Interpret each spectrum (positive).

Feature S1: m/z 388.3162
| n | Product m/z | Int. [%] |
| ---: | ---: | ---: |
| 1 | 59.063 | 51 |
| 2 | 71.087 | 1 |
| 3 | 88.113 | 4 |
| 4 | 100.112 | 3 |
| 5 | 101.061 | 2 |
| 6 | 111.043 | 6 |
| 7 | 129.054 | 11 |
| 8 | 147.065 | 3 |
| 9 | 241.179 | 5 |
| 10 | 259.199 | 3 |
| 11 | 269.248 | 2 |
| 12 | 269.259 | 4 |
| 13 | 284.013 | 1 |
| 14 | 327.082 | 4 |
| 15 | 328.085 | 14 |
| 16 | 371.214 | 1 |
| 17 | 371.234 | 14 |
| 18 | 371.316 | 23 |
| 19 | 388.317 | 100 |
Low-mass fragments fit 100.112 C6H14N+, 88.113 C5H14N+. Observed at 1.5 min.

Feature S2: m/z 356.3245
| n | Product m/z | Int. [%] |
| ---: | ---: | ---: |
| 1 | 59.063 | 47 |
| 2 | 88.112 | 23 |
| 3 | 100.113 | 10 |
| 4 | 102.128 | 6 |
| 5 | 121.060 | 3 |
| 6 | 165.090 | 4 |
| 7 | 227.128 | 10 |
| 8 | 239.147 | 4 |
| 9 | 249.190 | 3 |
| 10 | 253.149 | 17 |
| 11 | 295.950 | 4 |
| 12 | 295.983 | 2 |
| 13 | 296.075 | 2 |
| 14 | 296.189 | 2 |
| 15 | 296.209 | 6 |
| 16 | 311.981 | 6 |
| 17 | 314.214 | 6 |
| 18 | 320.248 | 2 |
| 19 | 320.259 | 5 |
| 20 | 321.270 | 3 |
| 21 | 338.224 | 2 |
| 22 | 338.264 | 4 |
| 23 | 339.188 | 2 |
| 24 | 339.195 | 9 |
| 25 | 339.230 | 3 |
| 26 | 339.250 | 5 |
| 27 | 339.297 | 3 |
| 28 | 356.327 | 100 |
Low-mass fragments fit 102.128 C6H16N+, 100.113 C6H14N+, 88.112 C5H14N+. Observed at 1.4 min.

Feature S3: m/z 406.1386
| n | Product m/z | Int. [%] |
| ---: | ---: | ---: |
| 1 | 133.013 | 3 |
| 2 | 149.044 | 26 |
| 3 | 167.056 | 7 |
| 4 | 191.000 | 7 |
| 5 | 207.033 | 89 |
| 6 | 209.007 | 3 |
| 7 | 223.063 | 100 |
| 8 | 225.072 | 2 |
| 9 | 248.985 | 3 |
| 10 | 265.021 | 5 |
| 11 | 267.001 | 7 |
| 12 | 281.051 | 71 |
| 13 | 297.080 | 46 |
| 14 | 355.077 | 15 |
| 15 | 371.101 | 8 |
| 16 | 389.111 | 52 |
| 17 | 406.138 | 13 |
Reads as siloxane background ion. (p = 0.95). Observed at 1.3 min.

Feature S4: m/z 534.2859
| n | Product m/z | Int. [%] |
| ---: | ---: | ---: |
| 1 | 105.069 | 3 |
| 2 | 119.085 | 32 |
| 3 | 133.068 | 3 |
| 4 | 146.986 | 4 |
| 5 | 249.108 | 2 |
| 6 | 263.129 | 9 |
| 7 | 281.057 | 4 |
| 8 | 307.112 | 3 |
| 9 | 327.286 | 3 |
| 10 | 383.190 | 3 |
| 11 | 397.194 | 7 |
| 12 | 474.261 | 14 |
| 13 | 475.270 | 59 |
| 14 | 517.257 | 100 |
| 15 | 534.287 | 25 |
Low-mass fragments fit 119.085 C9H11+. Observed at 1.9 min.

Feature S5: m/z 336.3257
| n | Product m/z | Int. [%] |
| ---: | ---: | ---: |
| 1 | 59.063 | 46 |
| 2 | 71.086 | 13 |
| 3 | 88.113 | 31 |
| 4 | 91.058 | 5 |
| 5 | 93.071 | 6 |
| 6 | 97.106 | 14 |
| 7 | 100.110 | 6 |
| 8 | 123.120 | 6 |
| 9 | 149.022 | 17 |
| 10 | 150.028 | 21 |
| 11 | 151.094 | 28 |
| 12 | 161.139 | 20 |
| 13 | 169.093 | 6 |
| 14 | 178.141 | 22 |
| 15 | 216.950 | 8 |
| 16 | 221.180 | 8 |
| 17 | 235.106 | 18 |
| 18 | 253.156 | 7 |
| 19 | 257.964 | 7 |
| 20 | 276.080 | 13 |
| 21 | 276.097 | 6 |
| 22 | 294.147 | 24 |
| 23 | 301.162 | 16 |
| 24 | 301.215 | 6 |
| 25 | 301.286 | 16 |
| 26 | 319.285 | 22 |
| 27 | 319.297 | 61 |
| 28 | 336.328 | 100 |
Best ion formula, uncertain: C22H42NO+. Observed at 1.7 min.

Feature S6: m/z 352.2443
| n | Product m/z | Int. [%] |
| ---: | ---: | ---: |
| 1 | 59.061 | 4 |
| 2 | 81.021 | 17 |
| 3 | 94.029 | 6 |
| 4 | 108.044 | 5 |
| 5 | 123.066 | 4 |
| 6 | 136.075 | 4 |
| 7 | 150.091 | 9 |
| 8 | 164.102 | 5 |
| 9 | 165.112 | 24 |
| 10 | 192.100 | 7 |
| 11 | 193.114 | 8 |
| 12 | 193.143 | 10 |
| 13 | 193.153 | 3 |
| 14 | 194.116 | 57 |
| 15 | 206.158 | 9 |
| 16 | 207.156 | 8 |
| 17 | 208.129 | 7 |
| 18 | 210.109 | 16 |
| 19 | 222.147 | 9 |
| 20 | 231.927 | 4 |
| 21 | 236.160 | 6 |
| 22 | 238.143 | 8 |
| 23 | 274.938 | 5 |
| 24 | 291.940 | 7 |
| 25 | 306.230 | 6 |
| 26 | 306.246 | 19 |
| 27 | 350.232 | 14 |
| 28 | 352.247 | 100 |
Low-mass fragments fit 94.029 C5H4NO+, 59.061 C2H7N2+. Observed at 1.5 min.

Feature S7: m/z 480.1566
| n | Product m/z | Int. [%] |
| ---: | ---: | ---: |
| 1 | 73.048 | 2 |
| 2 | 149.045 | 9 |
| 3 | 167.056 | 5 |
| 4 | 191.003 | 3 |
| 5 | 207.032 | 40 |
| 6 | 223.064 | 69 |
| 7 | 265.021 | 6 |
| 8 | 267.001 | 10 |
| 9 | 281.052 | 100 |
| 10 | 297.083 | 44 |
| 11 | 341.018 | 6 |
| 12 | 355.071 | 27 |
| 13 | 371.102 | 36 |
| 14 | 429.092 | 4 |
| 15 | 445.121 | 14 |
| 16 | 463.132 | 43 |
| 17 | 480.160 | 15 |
Neutral losses: NH3 to 463.132, H2O + NH3 to 445.121. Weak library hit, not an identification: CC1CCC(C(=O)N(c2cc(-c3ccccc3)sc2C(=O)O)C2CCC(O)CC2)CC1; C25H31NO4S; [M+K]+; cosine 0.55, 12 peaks. Observed at 2.1 min.

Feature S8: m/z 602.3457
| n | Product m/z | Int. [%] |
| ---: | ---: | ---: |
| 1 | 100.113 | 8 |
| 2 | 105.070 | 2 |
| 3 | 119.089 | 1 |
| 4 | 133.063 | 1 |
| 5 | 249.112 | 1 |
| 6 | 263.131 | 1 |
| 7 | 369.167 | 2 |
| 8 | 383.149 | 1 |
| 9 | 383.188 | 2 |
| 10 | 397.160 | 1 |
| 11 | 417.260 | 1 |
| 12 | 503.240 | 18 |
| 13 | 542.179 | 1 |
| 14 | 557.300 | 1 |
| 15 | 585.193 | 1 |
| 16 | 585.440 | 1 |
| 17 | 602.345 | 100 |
Low-mass fragments fit 105.070 C8H9+, 100.113 C6H14N+. Observed at 1.7 min.

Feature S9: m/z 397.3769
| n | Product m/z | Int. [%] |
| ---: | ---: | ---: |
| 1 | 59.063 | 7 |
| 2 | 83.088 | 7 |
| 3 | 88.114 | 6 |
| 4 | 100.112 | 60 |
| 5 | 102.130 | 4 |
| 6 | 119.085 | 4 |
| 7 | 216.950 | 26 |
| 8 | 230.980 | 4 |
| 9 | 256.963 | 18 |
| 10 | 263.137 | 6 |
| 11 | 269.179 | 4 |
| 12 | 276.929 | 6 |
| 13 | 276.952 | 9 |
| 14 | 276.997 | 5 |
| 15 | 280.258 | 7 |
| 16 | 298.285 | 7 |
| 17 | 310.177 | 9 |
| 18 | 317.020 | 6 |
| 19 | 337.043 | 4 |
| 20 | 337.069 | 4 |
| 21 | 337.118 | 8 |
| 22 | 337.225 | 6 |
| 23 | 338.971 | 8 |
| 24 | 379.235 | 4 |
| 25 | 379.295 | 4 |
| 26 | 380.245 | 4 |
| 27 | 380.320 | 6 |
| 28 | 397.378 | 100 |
Low-mass fragments fit 100.112 C6H14N+. Observed at 1.3 min.

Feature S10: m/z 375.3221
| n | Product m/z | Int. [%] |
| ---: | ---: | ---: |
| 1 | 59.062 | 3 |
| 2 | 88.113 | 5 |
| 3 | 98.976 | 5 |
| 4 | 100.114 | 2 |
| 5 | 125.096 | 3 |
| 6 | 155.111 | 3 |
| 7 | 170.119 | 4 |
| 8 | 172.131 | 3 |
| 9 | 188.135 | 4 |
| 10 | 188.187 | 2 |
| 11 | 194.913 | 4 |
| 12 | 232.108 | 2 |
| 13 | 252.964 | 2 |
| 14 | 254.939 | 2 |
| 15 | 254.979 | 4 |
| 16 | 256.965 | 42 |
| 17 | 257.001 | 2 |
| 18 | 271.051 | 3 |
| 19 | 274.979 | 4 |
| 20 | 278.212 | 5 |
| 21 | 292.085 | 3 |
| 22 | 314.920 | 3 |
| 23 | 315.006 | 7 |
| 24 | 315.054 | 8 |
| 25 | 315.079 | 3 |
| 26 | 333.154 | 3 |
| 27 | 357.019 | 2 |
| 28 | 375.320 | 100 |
Low-mass fragments fit 170.119 C9H16NO2+, 88.113 C5H14N+. Observed at 1.6 min.

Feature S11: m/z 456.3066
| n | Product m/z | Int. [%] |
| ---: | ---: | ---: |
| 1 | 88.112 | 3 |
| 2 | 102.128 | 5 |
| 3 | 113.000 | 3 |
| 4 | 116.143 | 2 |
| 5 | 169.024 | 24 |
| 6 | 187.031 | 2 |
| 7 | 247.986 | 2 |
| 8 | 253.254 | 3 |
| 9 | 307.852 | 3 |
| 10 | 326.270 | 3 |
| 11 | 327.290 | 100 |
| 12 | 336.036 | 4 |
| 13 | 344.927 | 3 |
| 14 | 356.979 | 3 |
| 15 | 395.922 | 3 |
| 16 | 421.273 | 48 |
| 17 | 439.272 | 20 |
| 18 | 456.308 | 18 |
Neutral losses: H2O + NH3 to 421.273. Low-mass fragments fit 169.024 C6H5N2O4+. Tentative formulas, best first: C21H47NO7P+ (score 0.19, explains 66%). Observed at 1.7 min.

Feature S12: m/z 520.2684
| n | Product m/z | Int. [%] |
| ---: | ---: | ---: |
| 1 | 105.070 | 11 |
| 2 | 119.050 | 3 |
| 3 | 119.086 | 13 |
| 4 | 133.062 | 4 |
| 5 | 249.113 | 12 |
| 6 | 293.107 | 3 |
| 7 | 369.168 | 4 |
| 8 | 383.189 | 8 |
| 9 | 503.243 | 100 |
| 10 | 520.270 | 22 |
Best ion formula, uncertain: C31H38NO6+. (p = 0.58). Observed at 1.6 min.
Annotated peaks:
520.270 C31H38NO6+ (precursor)
503.243 C31H35O6+ (NH3 lost)
369.168 C22H25O5+ (C9H13NO lost)
249.113 C14H17O4+
119.086 C9H11+
105.070 C8H9+

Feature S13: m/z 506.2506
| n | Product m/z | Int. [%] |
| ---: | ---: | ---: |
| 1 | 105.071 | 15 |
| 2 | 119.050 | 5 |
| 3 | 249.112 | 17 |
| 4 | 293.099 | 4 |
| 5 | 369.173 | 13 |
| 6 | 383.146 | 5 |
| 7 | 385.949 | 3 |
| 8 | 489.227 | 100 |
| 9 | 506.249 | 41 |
Best ion formula, uncertain: C30H36NO6+. (p = 0.57). Observed at 1.4 min.
Annotated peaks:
506.249 C30H36NO6+ (precursor)
489.227 C30H33O6+ (NH3 lost)
369.173 C25H23NO2+•
249.112 C14H17O4+
119.050 C8H7O+

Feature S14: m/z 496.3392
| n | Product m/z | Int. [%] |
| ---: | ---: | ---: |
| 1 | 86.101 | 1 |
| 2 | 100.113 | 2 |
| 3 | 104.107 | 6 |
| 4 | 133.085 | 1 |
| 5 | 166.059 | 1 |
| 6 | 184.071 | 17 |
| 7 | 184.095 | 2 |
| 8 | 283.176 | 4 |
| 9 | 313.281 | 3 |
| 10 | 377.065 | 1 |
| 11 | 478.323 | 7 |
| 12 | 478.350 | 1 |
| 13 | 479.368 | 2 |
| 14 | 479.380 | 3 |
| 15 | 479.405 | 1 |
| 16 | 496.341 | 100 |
Composition C24H51NO7P+; not identified further. Possibly formed in the source. Observed at 1.6 min.

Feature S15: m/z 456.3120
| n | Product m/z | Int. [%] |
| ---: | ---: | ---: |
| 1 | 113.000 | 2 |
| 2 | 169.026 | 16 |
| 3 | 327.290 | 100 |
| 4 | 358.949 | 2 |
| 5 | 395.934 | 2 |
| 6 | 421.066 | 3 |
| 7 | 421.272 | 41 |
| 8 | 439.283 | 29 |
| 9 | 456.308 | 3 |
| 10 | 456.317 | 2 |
Tentative formulas, best first: C28H42NO4+ (score 0.30, explains 67%). Observed at 1.6 min.

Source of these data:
Sample origin: Rattus norvegicus
Material: lipid standards
Method: RP LC-QTOF
Data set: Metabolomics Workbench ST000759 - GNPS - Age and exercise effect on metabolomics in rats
Keywords: Metabolomics Workbench, ST000759, MS analysis
